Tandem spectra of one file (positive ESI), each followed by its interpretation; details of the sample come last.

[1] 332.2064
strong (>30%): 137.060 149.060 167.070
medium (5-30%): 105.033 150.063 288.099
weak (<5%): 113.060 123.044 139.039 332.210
Likely formula C16H26O6 ([M+NH4]+, ion C16H30NO6+). A better scan would help confirm this. Confidence 0.72. Retention time: 91 s.
Peaks: m/z 105.033 C7H5O+; m/z 113.060 C6H9O2+; m/z 137.060 C8H9O2+; m/z 149.060 C9H9O2+; m/z 167.070 C9H11O3+; m/z 332.210 C16H30NO6+ precursor

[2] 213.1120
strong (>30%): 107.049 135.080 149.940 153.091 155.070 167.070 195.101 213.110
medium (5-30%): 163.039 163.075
Likely formula C11H16O4 ([M+H]+, ion C11H17O4+). Confidence 0.97. Retention time: 91 s.
Peaks: m/z 107.049 C7H7O+; m/z 135.080 C9H11O+; m/z 153.091 C9H13O2+; m/z 155.070 C8H11O3+; m/z 163.075 C10H11O2+; m/z 167.070 C9H11O3+; m/z 195.101 C11H15O3+; m/z 213.110 C11H17O4+ precursor

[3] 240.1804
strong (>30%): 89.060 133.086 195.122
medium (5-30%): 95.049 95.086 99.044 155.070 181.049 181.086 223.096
Likely formula C10H22O5 ([M+NH4]+, ion C10H26NO5+). A better scan would help confirm this. Confidence 0.90. Retention time: 91 s.
Peaks: m/z 89.060 C4H9O2+; m/z 95.049 C6H7O+; m/z 95.086 C7H11+; m/z 99.044 C5H7O2+; m/z 195.122 C8H19O5+

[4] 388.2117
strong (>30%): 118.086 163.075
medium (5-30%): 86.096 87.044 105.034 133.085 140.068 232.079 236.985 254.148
Tentative composition C22H30NO5+. Confidence 0.68. Retention time: 91 s.
Peaks: m/z 86.096 C5H12N+; m/z 87.044 C4H7O2+; m/z 105.034 C7H5O+; m/z 118.086 C5H12NO2+; m/z 163.075 C10H11O2+

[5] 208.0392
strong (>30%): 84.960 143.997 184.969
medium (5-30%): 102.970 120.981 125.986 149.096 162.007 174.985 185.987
No annotation. Retention time: 92 s.

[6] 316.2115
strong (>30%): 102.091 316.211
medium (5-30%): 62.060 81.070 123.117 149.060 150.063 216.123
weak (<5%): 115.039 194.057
Likely formula C16H29NO5 ([M+H]+, ion C16H30NO5+). Confidence 0.86. Retention time: 93 s.
Peaks: m/z 62.060 C2H8NO+; m/z 81.070 C6H9+; m/z 102.091 C5H12NO+; m/z 115.039 C5H7O3+; m/z 123.117 C9H15+; m/z 149.060 C9H9O2+; m/z 216.123 C10H18NO4+; m/z 316.211 C16H30NO5+ precursor
Structure candidates for C16H29NO5 [M+H]+, most likely first: COC(=O)CCC(=O)OCCN1C(C)(C)CC(O)CC1(C)C (0.19); COC(=O)CCC(=O)OC1CC(C)(C)N(CCO)C(C)(C)C1 (in silico) (0.06); other (0.75)

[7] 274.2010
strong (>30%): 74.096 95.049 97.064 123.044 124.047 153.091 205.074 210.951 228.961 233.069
Tentative composition C14H28NO4+. Retention time: 94 s.

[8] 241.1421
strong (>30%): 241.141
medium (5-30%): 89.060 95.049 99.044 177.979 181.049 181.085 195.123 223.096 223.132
Losses from the precursor: H2O to 223.132. By mass alone: 99.044 C5H7O2+, 95.049 C6H7O+, 89.060 C4H9O2+. Retention time: 94 s.

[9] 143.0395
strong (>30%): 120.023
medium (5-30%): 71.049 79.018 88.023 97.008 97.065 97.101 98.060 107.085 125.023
By mass alone: 98.060 C5H8NO+, 97.065 C6H9O+, 71.049 C4H7O+. Retention time: 95 s.

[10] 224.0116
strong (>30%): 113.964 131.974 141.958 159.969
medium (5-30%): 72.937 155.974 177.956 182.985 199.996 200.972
Likely iron adduct ion: FeC7H10N3O2+. Confidence 0.86. Retention time: 96 s.

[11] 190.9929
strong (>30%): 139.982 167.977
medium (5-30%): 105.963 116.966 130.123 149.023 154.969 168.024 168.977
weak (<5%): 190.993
Likely inorganic or metal-containing ion. Confidence 0.80. Retention time: 96 s.

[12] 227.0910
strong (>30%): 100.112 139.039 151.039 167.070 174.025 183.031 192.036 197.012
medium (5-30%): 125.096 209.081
Likely formula C11H14O5 ([M+H]+, ion C11H15O5+). Confidence 0.92. Retention time: 96 s.
Peaks: m/z 125.096 C8H13O+; m/z 139.039 C7H7O3+; m/z 151.039 C8H7O3+; m/z 167.070 C9H11O3+; m/z 209.081 C11H13O4+

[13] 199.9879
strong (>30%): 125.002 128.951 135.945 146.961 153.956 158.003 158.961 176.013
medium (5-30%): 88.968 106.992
Likely iron adduct ion: FeC5H8N2O3+. Confidence 0.95. Retention time: 96 s.

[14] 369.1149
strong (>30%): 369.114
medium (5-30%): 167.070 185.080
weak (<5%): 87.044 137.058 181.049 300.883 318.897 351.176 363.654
Tentative composition C15H22NaO9+. A better scan would help confirm this. Confidence 0.78. Retention time: 98 s.
Peaks: m/z 87.044 C4H7O2+; m/z 167.070 C9H11O3+; m/z 181.049 C9H9O4+; m/z 185.080 C9H13O4+; m/z 369.114 C15H22NaO9+ precursor
Structure candidates for C15H22O9 [M+Na]+, most likely first: aucubin, OCC1=CC(O)C2C=COC(OC3OC(CO)C(O)C(O)C3O)C12 (0.13); other (0.87)

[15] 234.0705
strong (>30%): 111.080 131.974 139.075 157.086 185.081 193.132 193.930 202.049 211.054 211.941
Unassigned. Retention time: 98 s.

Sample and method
Source given for the study: built environment
Acquired on: Q Exactive
Sample metadata: method: C18 positive ESI Q Exactive Plus; extract: 50% ethanol; surface location: floor_addIfOfficeOrLab; material: linoleum surface swab; setting: office building
Dataset: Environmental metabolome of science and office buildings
